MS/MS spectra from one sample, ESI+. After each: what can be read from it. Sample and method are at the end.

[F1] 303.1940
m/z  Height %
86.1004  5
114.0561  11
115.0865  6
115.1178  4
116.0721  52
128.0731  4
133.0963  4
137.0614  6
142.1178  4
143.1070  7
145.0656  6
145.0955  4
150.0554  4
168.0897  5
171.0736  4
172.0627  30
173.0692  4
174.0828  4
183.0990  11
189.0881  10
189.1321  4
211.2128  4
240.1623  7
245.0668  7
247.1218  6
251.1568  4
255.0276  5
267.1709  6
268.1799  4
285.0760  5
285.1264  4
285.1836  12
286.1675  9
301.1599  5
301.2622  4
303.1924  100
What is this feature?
Ion formula probably C19H27O3+. The call may need more than this one scan. Some main peaks are unassigned, so the spectrum may be mixed. Retention time: 1.2 min.

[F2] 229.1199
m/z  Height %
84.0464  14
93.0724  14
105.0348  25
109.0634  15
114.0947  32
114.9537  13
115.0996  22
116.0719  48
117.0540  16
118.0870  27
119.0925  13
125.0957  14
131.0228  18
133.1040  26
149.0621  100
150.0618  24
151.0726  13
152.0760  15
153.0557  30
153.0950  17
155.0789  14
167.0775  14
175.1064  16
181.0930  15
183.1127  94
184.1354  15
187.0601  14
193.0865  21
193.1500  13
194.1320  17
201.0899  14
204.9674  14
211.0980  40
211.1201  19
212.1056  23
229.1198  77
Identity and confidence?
Losses from the precursor: CH2O2 to 183.1127, C6H6 to 151.0726. No formula scored well. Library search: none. Retention time: 1.2 min.

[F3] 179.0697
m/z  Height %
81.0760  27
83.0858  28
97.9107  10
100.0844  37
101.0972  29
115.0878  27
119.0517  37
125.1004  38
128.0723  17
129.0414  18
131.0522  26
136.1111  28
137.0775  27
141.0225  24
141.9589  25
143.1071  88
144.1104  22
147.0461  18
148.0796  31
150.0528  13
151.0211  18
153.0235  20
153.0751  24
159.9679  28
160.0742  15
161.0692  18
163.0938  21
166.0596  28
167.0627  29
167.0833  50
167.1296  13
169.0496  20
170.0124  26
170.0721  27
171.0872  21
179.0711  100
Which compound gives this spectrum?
Small ions: 83.0858 C6H11+. No formula scored well. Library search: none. Retention time: 1.3 min.

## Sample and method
Organism or sample type: Homo sapiens
Acquired on: maXis
Preparation in this study: Swab samples analyzed by LC-MS on a C18 column in positive mode, maXis instrument.
Method: C18 column, positive mode, maXis
Material: skin swab, nose
Dataset: Surferbiome London
